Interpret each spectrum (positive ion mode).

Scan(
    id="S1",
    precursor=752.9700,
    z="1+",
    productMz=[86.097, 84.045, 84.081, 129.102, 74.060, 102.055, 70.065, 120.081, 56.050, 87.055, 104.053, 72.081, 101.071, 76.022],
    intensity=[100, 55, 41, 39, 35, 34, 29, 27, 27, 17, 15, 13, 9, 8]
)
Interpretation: By mass alone: 129.102 C6H13N2O+, 120.081 C8H10N+, 102.055 C4H8NO2+, 101.071 C4H9N2O+, 87.055 C3H7N2O+, 86.097 C5H12N+, 84.081 C5H10N+, 84.045 C4H6NO+, 74.060 C3H8NO+, 72.081 C4H10N+, 70.065 C4H8N+, 56.050 C3H6N+. Possible markers: 120.081 (phenylalanine immonium), 86.097 (leucine or isoleucine immonium), 84.081 (lysine or pipecolate immonium). Retention time: 4.2 min.

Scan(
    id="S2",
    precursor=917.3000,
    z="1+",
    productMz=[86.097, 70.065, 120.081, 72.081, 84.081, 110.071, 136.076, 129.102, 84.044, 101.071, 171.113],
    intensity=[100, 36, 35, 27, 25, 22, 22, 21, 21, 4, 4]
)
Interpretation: By mass alone: 136.076 C8H10NO+, 129.102 C6H13N2O+, 120.081 C8H10N+, 110.071 C5H8N3+, 86.097 C5H12N+, 84.081 C5H10N+, 84.044 C4H6NO+, 72.081 C4H10N+, 70.065 C4H8N+. Possible markers: 136.076 (tyrosine immonium), 120.081 (phenylalanine immonium), 110.071 (histidine immonium). Retention time: 5.3 min.

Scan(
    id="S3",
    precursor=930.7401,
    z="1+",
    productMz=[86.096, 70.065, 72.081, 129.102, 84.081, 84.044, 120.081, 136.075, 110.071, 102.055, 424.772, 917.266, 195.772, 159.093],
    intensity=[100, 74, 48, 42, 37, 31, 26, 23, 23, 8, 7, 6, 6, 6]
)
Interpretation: By mass alone: 136.075 C8H10NO+, 129.102 C6H13N2O+, 120.081 C8H10N+, 110.071 C5H8N3+, 102.055 C4H8NO2+, 86.096 C5H12N+, 84.081 C5H10N+, 84.044 C4H6NO+, 72.081 C4H10N+, 70.065 C4H8N+. Possible markers: 136.075 (tyrosine immonium), 120.081 (phenylalanine immonium), 110.071 (histidine immonium). Retention time: 5.4 min.

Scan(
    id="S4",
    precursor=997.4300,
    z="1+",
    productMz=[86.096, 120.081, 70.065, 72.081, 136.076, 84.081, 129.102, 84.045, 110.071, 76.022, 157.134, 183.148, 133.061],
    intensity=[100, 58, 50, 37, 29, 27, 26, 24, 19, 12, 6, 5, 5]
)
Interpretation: By mass alone: 157.134 C8H17N2O+, 136.076 C8H10NO+, 129.102 C6H13N2O+, 120.081 C8H10N+, 110.071 C5H8N3+, 86.096 C5H12N+, 84.081 C5H10N+, 84.045 C4H6NO+, 72.081 C4H10N+, 70.065 C4H8N+. Possible markers: 136.076 (tyrosine immonium), 120.081 (phenylalanine immonium), 110.071 (histidine immonium). Retention time: 5.4 min.

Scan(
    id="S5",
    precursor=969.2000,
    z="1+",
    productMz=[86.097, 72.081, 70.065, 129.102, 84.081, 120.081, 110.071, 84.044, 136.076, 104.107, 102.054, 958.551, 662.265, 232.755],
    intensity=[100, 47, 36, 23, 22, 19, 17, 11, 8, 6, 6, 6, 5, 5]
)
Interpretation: By mass alone: 136.076 C8H10NO+, 129.102 C6H13N2O+, 120.081 C8H10N+, 110.071 C5H8N3+, 104.107 C5H14NO+, 86.097 C5H12N+, 84.081 C5H10N+, 84.044 C4H6NO+, 72.081 C4H10N+, 70.065 C4H8N+. Possible markers: 120.081 (phenylalanine immonium), 110.071 (histidine immonium), 86.097 (leucine or isoleucine immonium). Retention time: 5.8 min.

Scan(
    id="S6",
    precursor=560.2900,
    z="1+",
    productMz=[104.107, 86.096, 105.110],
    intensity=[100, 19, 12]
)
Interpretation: By mass alone: 104.107 C5H14NO+, 86.096 C5H12N+. Possible markers: 104.107 (choline), 86.096 (leucine or isoleucine immonium). Tentative formulas, best first: C23H46NO14+, score 0.35. Retention time: 6.0 min.

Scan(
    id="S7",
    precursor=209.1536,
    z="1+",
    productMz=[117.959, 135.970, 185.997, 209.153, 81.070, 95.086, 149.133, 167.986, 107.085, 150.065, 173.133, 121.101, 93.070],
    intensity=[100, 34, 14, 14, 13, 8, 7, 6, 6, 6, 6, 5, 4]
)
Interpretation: Ion formula probably C13H21O2+. Some main peaks are unassigned, so the spectrum may be mixed. Retention time: 8.2 min.

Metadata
Species: Mus musculus
MS platform: Q Exactive
Preparation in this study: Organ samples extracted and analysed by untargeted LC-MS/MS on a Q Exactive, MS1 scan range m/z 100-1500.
Sex: female
Project: ABX 3D Mouse Plates 22-28
Tags: 3DMouse
Accession: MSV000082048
